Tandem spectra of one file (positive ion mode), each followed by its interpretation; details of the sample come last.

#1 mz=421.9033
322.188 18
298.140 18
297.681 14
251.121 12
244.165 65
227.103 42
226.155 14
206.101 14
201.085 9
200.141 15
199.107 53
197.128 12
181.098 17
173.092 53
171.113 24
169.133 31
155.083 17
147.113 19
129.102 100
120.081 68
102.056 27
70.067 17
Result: Fragments with one fitting formula: 147.113 C6H15N2O2+, 102.056 C4H8NO2+, 70.067 C4H8N+. Possible markers: 70.067 (proline immonium). RT = 176 s

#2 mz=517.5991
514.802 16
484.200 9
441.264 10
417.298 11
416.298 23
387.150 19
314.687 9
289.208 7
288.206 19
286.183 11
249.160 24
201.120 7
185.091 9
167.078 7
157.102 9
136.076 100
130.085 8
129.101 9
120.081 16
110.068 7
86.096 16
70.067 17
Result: Fragments with one fitting formula: 86.096 C5H12N+, 70.067 C4H8N+. Possible markers: 86.096 (leucine or isoleucine immonium), 70.067 (proline immonium). RT = 213 s

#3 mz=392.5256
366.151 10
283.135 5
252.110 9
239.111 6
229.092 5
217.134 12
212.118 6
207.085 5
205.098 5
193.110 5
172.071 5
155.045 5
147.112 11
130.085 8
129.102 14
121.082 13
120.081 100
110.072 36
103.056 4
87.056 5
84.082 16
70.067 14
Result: Fragments with one fitting formula: 172.071 C6H10N3O3+, 147.112 C6H15N2O2+, 87.056 C3H7N2O+, 84.082 C5H10N+, 70.067 C4H8N+. Possible markers: 84.082 (lysine or pipecolate immonium). RT = 181 s

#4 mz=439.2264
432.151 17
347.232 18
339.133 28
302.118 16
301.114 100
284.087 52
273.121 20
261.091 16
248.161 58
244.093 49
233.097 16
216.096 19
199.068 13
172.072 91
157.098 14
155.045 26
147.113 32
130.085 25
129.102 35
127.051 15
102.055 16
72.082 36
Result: Fragments with one fitting formula: 147.113 C6H15N2O2+, 102.055 C4H8NO2+, 72.082 C4H10N+. RT = 98 s

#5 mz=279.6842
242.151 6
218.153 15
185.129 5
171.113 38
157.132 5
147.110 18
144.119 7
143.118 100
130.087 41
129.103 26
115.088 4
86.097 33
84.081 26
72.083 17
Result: Fragments with one fitting formula: 72.083 C4H10N+. RT = 75 s

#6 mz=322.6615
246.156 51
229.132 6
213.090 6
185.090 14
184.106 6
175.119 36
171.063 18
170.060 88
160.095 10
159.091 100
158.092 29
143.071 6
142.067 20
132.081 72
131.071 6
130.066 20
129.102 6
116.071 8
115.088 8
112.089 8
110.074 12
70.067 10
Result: Fragments with one fitting formula: 116.071 C5H10NO2+, 115.088 C5H11N2O+, 70.067 C4H8N+. RT = 178 s

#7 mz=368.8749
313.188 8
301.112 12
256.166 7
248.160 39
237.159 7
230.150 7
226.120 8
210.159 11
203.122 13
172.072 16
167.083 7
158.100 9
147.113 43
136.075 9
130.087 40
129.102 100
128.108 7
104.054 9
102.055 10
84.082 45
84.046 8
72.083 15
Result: Fragments with one fitting formula: 102.055 C4H8NO2+, 84.082 C5H10N+, 84.046 C4H6NO+, 72.083 C4H10N+. Possible markers: 84.082 (lysine or pipecolate immonium). RT = 182 s

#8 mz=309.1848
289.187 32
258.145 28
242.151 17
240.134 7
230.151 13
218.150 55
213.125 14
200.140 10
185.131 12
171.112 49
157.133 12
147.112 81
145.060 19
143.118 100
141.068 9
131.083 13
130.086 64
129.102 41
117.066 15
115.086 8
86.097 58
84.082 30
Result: Ion formula probably C16H25N2O4+. The call may need more than this one scan. RT = 30 s.
Peaks: 213.125 = C10H17N2O3+ (C6H8O lost) | 185.131 = C9H17N2O2+ | 157.133 = C8H17N2O+ | 147.112 = C6H15N2O2+ | 145.060 = C5H9N2O3+ | 143.118 = C7H15N2O+ | 141.068 = C6H9N2O2+ | 131.083 = C5H11N2O2+ | 130.086 = C6H12NO2+ | 129.102 = C6H13N2O+ | 117.066 = C4H9N2O2+ | 115.086 = C5H11N2O+ | 86.097 = C5H12N+ | 84.082 = C5H10N+

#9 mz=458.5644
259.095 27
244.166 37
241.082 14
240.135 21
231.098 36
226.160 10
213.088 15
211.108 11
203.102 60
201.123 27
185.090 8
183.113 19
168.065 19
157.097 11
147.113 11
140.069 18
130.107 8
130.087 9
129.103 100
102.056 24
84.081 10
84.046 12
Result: Fragments with one fitting formula: 102.056 C4H8NO2+, 84.081 C5H10N+, 84.046 C4H6NO+. RT = 171 s

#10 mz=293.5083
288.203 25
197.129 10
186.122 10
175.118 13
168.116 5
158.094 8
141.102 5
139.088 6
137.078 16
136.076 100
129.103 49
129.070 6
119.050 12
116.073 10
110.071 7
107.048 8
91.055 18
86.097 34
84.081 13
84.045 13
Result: Fragments with one fitting formula: 86.097 C5H12N+, 84.081 C5H10N+. Possible markers: 86.097 (leucine or isoleucine immonium). RT = 186 s

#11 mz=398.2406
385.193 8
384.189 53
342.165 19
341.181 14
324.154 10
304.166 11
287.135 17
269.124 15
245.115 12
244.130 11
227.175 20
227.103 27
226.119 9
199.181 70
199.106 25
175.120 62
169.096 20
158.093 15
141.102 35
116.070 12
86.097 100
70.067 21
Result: Fragments with one fitting formula: 116.070 C5H10NO2+, 86.097 C5H12N+, 70.067 C4H8N+. Possible markers: 86.097 (leucine or isoleucine immonium), 70.067 (proline immonium). RT = 190 s

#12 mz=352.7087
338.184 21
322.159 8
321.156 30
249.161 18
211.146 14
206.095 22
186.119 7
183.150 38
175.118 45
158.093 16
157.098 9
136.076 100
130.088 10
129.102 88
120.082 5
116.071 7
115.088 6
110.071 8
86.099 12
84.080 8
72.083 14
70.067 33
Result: Fragments with one fitting formula: 116.071 C5H10NO2+, 115.088 C5H11N2O+, 86.099 C5H12N+, 84.080 C5H10N+, 72.083 C4H10N+, 70.067 C4H8N+. Possible markers: 70.067 (proline immonium). RT = 199 s

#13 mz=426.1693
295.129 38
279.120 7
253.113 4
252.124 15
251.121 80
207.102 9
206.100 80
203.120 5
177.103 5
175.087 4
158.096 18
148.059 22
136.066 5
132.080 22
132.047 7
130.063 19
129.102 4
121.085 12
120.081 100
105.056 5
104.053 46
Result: [M+H]+ of C19H27N3O6S; probably Met-Phe-Glu, CSCCC(N)C(=O)NC(Cc1ccccc1)C(=O)NC(CCC(=O)O)C(=O)O or a near isomer. RT = 176 s.
Candidates for C19H27N3O6S [M+H]+, with the chance of each: Met-Phe-Glu, CSCCC(N)C(=O)NC(Cc1ccccc1)C(=O)NC(CCC(=O)O)C(=O)O, p=72% | something else, p=28%
Peaks: 279.120 = C14H19N2O2S+ | 253.113 = C10H21O5S+ | 203.120 = C12H15N2O+ | 177.103 = C10H13N2O+ | 175.087 = C10H11N2O+ | 158.096 = C11H12N+ | 132.080 = C9H10N+ | 132.047 = C8H6NO+ | 129.102 = C6H13N2O+ | 120.081 = C8H10N+ | 104.053 = C4H10NS+

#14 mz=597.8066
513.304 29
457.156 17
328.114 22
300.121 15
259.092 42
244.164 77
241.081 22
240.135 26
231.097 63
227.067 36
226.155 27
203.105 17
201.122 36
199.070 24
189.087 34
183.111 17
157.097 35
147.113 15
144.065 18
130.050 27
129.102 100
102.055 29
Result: Fragments with one fitting formula: 102.055 C4H8NO2+. RT = 205 s

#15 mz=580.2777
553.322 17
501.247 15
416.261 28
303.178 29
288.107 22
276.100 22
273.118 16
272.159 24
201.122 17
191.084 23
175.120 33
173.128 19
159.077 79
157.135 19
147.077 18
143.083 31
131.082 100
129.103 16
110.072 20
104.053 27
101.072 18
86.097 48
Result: Fragments with one fitting formula: 101.072 C4H9N2O+, 86.097 C5H12N+. Possible markers: 86.097 (leucine or isoleucine immonium). RT = 212 s

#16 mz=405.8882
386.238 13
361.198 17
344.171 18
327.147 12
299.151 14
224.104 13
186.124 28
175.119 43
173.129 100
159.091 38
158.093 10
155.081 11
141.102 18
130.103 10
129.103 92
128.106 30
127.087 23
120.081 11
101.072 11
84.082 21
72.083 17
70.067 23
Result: Fragments with one fitting formula: 101.072 C4H9N2O+, 84.082 C5H10N+, 72.083 C4H10N+, 70.067 C4H8N+. Possible markers: 84.082 (lysine or pipecolate immonium), 70.067 (proline immonium). RT = 206 s

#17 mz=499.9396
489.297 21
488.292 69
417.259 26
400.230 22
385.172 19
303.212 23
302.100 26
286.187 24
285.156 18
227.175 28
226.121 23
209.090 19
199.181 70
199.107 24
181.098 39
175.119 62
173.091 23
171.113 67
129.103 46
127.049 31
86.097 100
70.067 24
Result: Fragments with one fitting formula: 86.097 C5H12N+, 70.067 C4H8N+. Possible markers: 86.097 (leucine or isoleucine immonium), 70.067 (proline immonium). RT = 205 s

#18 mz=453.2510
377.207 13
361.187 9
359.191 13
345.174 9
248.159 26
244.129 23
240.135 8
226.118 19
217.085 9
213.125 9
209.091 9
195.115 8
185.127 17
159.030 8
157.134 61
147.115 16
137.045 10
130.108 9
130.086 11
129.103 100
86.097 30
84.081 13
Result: Fragments with one fitting formula: 86.097 C5H12N+, 84.081 C5H10N+. Possible markers: 86.097 (leucine or isoleucine immonium). RT = 25 s

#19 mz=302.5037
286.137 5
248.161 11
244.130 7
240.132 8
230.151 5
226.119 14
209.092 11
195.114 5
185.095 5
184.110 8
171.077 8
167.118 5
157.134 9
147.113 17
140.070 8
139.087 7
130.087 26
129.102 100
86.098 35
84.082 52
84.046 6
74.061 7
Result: Fragments with one fitting formula: 86.098 C5H12N+, 84.082 C5H10N+, 84.046 C4H6NO+, 74.061 C3H8NO+. Possible markers: 86.098 (leucine or isoleucine immonium), 84.082 (lysine or pipecolate immonium). RT = 25 s

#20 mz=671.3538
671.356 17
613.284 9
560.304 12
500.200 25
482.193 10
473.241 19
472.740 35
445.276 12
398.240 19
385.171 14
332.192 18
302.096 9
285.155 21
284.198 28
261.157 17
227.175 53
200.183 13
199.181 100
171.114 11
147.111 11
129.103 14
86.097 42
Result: Ion formula probably C32H47N8O8+. The call may need more than this one scan. RT = 211 s.
Peaks: 671.356 = C32H47N8O8+ precursor | 613.284 = C28H37N8O8+ (C4H10 lost) | 482.193 = C25H28N3O7+ | 199.181 = C11H23N2O+ | 171.114 = C8H15N2O2+ | 129.103 = C6H13N2O+ | 86.097 = C5H12N+

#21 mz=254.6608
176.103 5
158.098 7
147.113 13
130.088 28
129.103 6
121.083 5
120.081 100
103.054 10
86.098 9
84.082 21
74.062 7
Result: No confident match or formula. RT = 172 s

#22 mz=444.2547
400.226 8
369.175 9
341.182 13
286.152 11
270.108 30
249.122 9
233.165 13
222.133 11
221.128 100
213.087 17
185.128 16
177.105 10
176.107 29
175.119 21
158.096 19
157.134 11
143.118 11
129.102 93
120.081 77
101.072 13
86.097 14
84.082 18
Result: Fragments with one fitting formula: 101.072 C4H9N2O+, 86.097 C5H12N+, 84.082 C5H10N+. Possible markers: 84.082 (lysine or pipecolate immonium). Candidate ion formulas, none certain: C21H38N3O5S+ (score 0.09, explains 95%). RT = 210 s

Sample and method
Source given for the study: food metagenome
Instrument: maXis
Run details: extract: ethanol; setting: food; material: utaka (fish); food type: Fish_NS_as_to_type_raw; method: C18 RP-UHPLC, positive mode, Bruker maXis Impact
Dataset: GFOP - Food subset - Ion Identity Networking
